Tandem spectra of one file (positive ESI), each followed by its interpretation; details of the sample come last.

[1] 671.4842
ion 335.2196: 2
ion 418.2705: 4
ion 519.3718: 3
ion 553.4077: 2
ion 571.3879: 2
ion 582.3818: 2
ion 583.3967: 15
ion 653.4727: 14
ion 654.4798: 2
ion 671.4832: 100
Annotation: Precursor loses H2O to 653.4727. Formula: undetermined. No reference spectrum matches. tR 5.4 min.

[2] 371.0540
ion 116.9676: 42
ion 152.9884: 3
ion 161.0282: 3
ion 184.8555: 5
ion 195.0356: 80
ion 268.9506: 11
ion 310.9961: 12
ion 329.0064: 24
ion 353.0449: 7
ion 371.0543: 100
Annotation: Reads as metal adduct ion. Estimated probability 0.78. tR 5.4 min.

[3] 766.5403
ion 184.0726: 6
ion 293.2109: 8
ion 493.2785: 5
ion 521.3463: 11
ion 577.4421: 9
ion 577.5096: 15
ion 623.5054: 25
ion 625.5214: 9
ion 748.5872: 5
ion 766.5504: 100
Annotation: Tentative composition C43H77NO8P+. Likely class: Glycerophospholipids. Estimated probability 0.76. tR 5.4 min.
Peak formulas, by exact mass: 184.0726 = C5H15NO4P+; 293.2109 = C18H29O3+; 577.4421 = C35H62O4P+ (C8H15NO4 lost); 625.5214 = C41H69O4+ (C2H8NO4P lost)

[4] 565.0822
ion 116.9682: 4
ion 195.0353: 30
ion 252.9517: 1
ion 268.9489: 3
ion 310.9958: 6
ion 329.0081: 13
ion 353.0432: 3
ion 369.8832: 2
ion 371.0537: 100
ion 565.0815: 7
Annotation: Formula candidates: C16H27N2O16P2+, score 0.11. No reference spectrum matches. tR 5.5 min.

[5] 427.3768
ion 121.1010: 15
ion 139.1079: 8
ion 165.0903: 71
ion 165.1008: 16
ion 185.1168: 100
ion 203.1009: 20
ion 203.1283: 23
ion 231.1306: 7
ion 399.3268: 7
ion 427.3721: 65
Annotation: Formula candidates: C26H51O4+, score 0.63. The first would be C26H50O4 as [M+H]+. Under C26H51O4+: fragments: 203.1283 C10H19O4+, 185.1168 C10H17O3+, 165.0903 C10H13O2+, 121.1010 C9H13+. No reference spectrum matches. tR 5.7 min.

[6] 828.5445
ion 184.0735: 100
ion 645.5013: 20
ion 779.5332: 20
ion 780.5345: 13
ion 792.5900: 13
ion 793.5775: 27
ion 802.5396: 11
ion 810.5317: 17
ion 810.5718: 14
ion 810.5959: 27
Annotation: Tentative composition C46H78NNaO8P+. Likely class: Glycerophospholipids. The selected precursor is its M+2 isotope peak. Estimated probability 0.86. tR 5.7 min.

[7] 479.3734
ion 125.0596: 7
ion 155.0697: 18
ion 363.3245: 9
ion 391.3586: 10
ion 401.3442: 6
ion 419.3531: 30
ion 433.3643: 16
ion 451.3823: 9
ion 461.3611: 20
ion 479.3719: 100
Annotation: C29H51O5+; most likely C29H50O5 as [M+H]+. No structure assigned. Estimated probability 0.79. tR 5.7 min.
Peak formulas, by exact mass: 125.0596 = C7H9O2+; 155.0697 = C8H11O3+; 363.3245 = C24H43O2+ (C5H8O3 lost); 391.3586 = C26H47O2+ (C3H4O3 lost); 401.3442 = C27H45O2+ (C2H6O3 lost); 419.3531 = C27H47O3+ (C2H4O2 lost); 461.3611 = C29H49O4+ (H2O lost); 479.3719 = C29H51O5+ precursor

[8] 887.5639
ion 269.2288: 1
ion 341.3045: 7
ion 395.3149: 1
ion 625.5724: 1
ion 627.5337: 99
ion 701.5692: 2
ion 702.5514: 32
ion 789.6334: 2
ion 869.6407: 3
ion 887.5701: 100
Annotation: C47H84O13P+; most likely C47H83O13P as [M+H]+. No structure assigned. Likely class: Glycerophospholipids. Estimated probability 0.81. tR 5.9 min.
Peak formulas, by exact mass: 341.3045 = C21H41O3+; 627.5337 = C41H71O4+; 887.5701 = C47H84O13P+ precursor

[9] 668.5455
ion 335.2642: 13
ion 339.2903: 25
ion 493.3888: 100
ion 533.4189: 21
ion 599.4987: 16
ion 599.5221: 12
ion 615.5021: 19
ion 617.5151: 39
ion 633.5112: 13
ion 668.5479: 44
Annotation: Tentative composition C39H74NO7+. tR 6.0 min.
Peak formulas, by exact mass: 339.2903 = C21H39O3+; 493.3888 = C30H53O5+ (C9H21NO2 lost); 599.5221 = C36H71O6+ (C3H3NO lost); 615.5021 = C39H67O5+ (2 H2O + NH3 lost); 633.5112 = C39H69O6+ (H2O + NH3 lost); 668.5479 = C39H74NO7+ precursor

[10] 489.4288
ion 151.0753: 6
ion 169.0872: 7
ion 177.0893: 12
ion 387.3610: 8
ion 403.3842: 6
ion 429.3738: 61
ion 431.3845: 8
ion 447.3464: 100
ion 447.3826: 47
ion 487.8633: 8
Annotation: Precursor loses C3H6 to 447.3826. Low-mass fragments fit 169.0872 C9H13O3+. Formula: undetermined. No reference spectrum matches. tR 6.0 min.

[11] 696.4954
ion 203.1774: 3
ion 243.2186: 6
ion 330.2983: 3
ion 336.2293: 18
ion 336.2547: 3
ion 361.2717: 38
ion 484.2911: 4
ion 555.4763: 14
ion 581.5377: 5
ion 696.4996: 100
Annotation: Ion formula C39H71NO7P+; adduct and structure open. Likely class: Glycerophospholipids. Estimated probability 0.99. tR 6.1 min.
Peak formulas, by exact mass: 336.2293 = C16H35NO4P+; 336.2547 = C20H34NO3+; 555.4763 = C37H63O3+ (C2H8NO4P lost); 696.4996 = C39H71NO7P+ precursor

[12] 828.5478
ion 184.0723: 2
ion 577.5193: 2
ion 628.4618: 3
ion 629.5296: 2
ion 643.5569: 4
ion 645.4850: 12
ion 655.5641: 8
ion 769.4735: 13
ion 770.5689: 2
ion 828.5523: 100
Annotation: Tentative composition C46H80NNaO8P+. Likely class: Glycerophospholipids. This scan alone may not settle the call. Estimated probability 0.86. tR 6.2 min.
Peak formulas, by exact mass: 184.0723 = C9H12O4+•; 828.5523 = C46H80NNaO8P+ precursor

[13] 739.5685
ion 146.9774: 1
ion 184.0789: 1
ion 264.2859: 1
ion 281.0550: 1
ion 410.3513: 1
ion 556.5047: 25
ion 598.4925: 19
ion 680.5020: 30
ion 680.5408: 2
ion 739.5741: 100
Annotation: C40H81N2NaO6P+; most likely C40H81N2O6P as [M+Na]+. No structure assigned. Likely class: Sphingolipids. Estimated probability 0.87. tR 6.2 min.
Peak formulas, by exact mass: 598.4925 = C33H70NNaO4P+ (C7H11NO2 lost); 680.5020 = C37H72NNaO6P+ (C3H9N lost); 680.5408 = C40H75NO5P+ (H6NNaO lost); 739.5741 = C40H81N2NaO6P+ precursor

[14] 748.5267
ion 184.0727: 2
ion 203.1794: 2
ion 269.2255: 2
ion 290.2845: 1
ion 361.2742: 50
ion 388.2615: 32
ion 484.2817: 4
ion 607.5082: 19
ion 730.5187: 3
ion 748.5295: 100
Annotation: Tentatively the lipid PE O-38:7 (C43H74NO7P, [M+H]+). Estimated probability 0.58. tR 6.3 min.
Peak formulas, by exact mass: 361.2742 = C23H37O3+; 484.2817 = C25H43NO6P+; 607.5082 = C41H67O3+ (C2H8NO4P lost); 730.5187 = C43H73NO6P+ (H2O lost); 748.5295 = C43H75NO7P+ precursor

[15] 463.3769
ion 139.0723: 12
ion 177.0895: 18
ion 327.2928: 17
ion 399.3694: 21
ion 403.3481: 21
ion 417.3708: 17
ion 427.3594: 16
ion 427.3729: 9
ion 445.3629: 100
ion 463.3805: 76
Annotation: Ion formula C29H51O4+; adduct and structure open. This scan alone may not settle the call. tR 6.3 min.

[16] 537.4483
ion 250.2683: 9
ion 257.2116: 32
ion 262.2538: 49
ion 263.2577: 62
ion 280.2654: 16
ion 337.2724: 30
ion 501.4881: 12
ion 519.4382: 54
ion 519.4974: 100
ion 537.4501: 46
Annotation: Ion formula C33H61O5+; adduct and structure open. Some main peaks are unassigned, so the spectrum may be mixed. tR 6.4 min.

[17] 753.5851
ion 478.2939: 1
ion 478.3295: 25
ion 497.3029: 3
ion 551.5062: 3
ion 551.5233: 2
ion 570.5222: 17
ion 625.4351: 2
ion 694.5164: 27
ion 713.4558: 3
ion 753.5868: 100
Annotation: Probably SM 36:1;O2, C41H83N2O6P, as [M+Na]+. This scan alone may not settle the call. Estimated probability 0.80. tR 6.5 min.
Peak formulas, by exact mass: 497.3029 = C25H47NaO6P+; 625.4351 = C32H63N2NaO6P+ (C9H20 lost); 694.5164 = C38H74NNaO6P+ (C3H9N lost); 753.5868 = C41H83N2NaO6P+ precursor

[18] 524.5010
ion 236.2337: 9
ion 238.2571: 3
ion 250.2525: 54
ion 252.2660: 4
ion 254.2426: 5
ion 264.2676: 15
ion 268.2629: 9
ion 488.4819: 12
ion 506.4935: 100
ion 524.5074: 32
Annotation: Tentatively the lipid Cer 33:1;O2 (C33H65NO3, [M+H]+). Estimated probability 0.52. tR 6.6 min.
Peak formulas, by exact mass: 250.2525 = C17H32N+; 264.2676 = C18H34N+; 268.2629 = C17H34NO+; 488.4819 = C33H62NO+ (2 H2O lost); 506.4935 = C33H64NO2+ (H2O lost); 524.5074 = C33H66NO3+ precursor

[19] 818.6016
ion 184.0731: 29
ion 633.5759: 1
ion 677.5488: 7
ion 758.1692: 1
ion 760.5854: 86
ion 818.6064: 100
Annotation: Tentative composition C48H85NO7P+. This scan alone may not settle the call. tR 6.6 min.

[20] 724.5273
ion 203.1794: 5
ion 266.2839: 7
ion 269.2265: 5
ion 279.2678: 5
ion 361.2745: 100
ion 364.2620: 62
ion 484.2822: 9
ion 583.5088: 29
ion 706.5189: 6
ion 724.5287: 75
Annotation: Tentatively the lipid PE O-36:5 (C41H74NO7P, [M+H]+). Estimated probability 0.59. tR 6.6 min.
Peak formulas, by exact mass: 203.1794 = C15H23+; 266.2839 = C18H36N+; 269.2265 = C20H29+; 279.2678 = C19H35O+; 361.2745 = C23H37O3+; 484.2822 = C25H43NO6P+; 583.5088 = C39H67O3+ (C2H8NO4P lost); 706.5189 = C41H73NO6P+ (H2O lost); 724.5287 = C41H75NO7P+ precursor

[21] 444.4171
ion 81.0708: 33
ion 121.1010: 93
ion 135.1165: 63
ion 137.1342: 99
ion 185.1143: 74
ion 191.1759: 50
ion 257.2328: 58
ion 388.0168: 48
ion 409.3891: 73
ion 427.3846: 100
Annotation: Tentative composition C30H54NO+. This scan alone may not settle the call. tR 6.7 min.

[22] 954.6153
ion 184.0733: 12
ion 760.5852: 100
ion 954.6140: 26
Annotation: Tentative composition C53H90NNaO10P+. Another ion of the same compound would help confirm this. Estimated probability 0.59. tR 6.7 min.

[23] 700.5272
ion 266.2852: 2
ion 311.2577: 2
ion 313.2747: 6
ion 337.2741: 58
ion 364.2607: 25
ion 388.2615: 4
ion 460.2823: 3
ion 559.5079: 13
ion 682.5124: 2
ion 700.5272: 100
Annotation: Tentatively the lipid PE O-34:3 (C39H74NO7P, [M+H]+). Estimated probability 0.58. tR 6.7 min.
Peak formulas, by exact mass: 313.2747 = C19H37O3+; 337.2741 = C21H37O3+; 364.2607 = C18H39NO4P+; 388.2615 = C20H39NO4P+; 460.2823 = C23H43NO6P+; 559.5079 = C37H67O3+ (C2H8NO4P lost); 700.5272 = C39H75NO7P+ precursor

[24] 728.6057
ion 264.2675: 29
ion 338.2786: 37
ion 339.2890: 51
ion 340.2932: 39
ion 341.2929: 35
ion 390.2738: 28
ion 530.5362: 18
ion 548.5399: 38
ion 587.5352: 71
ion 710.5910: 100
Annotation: Probably HexCer 36:1;O2, C42H81NO8, as [M+H]+. Estimated probability 0.85. tR 6.8 min.
Peak formulas, by exact mass: 264.2675 = C18H34N+; 339.2890 = C21H39O3+; 548.5399 = C36H70NO2+ (C6H12O6 lost); 710.5910 = C42H80NO7+ (H2O lost)

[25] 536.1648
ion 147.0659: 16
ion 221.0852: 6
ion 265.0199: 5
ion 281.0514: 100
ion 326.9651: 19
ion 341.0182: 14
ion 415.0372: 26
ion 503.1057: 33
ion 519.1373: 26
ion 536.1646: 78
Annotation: Reads as siloxane background ion. Estimated probability 0.95. tR 6.8 min.

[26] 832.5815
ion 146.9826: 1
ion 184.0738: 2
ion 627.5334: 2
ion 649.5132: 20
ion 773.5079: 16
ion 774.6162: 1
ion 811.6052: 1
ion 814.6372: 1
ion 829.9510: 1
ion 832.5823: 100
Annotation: C46H84NNaO8P+; most likely C46H84NO8P as [M+Na]+. No structure assigned. Likely class: Glycerophospholipids. Estimated probability 0.80. tR 6.9 min.
Peak formulas, by exact mass: 146.9826 = C2H5NaO4P+; 773.5079 = C43H75NaO8P+ (C3H9N lost); 832.5823 = C46H84NNaO8P+ precursor

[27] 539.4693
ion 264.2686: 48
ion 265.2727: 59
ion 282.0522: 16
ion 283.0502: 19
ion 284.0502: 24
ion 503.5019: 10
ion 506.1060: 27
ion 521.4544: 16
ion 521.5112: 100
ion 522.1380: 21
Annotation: Tentative composition C33H63O5+. Some main peaks are unassigned, so the spectrum may be mixed. tR 6.9 min.

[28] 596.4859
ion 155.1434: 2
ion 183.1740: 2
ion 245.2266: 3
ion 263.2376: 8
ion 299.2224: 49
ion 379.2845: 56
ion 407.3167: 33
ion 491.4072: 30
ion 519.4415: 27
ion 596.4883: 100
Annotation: Tentative composition C35H66NO6+. tR 6.9 min.
Peak formulas, by exact mass: 183.1740 = C12H23O+; 245.2266 = C18H29+; 263.2376 = C18H31O+; 299.2224 = C17H31O4+; 379.2845 = C23H39O4+; 407.3167 = C25H43O4+ (C10H23NO2 lost); 491.4072 = C31H55O4+ (C4H11NO2 lost); 519.4415 = C33H59O4+ (C2H7NO2 lost); 596.4883 = C35H66NO6+ precursor

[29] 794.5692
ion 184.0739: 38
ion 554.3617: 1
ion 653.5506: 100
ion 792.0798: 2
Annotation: Tentative composition C45H81NO8P+. Likely class: Glycerophospholipids. Estimated probability 0.89. tR 7.0 min.
Peak formulas, by exact mass: 184.0739 = C5H15NO4P+; 653.5506 = C43H73O4+ (C2H8NO4P lost)

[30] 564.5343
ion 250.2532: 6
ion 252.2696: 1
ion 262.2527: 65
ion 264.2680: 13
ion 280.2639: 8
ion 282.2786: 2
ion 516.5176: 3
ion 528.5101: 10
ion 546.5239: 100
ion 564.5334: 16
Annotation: Tentatively the lipid Cer 36:2;O2 (C36H69NO3, [M+H]+). Estimated probability 0.58. tR 7.0 min.
Peak formulas, by exact mass: 250.2532 = C17H32N+; 262.2527 = C18H32N+; 264.2680 = C18H34N+; 280.2639 = C18H34NO+; 546.5239 = C36H68NO2+ (H2O lost); 564.5334 = C36H70NO3+ precursor

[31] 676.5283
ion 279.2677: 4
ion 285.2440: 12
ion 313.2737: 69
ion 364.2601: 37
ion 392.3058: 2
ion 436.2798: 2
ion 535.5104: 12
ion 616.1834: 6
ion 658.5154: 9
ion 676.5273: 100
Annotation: Tentatively the lipid PE O-32:1 (C37H74NO7P, [M+H]+). Estimated probability 0.61. tR 7.1 min.
Peak formulas, by exact mass: 279.2677 = C19H35O+; 285.2440 = C17H33O3+; 313.2737 = C19H37O3+; 364.2601 = C18H39NO4P+; 535.5104 = C35H67O3+ (C2H8NO4P lost); 658.5154 = C37H73NO6P+ (H2O lost); 676.5273 = C37H75NO7P+ precursor

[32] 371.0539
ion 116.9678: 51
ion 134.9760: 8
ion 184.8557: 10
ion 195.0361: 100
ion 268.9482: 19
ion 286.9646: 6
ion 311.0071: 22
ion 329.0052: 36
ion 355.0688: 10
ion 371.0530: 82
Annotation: Reads as metal adduct ion. Estimated probability 0.78. tR 7.1 min.

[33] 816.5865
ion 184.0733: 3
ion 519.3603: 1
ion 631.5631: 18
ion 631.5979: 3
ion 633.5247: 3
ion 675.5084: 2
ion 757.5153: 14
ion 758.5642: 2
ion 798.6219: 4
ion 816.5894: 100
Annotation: Probably PC O-38:5, C46H84NO7P, as [M+Na]+. Another ion of the same compound would help confirm this. Estimated probability 0.73. tR 7.1 min.
Peak formulas, by exact mass: 757.5153 = C43H75NaO7P+ (C3H9N lost); 816.5894 = C46H84NNaO7P+ precursor

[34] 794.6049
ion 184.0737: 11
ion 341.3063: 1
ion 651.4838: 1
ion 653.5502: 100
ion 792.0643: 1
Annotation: C46H85NO7P+; most likely C46H84NO7P as [M+H]+. No structure assigned. Likely class: Glycerophospholipids. Estimated probability 0.82. tR 7.2 min.
Peak formulas, by exact mass: 184.0737 = C5H15NO4P+

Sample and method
Species named by the depositors: Homo sapiens/Rattus norvegicus
This injection: method: QTOF positive mode
Dataset: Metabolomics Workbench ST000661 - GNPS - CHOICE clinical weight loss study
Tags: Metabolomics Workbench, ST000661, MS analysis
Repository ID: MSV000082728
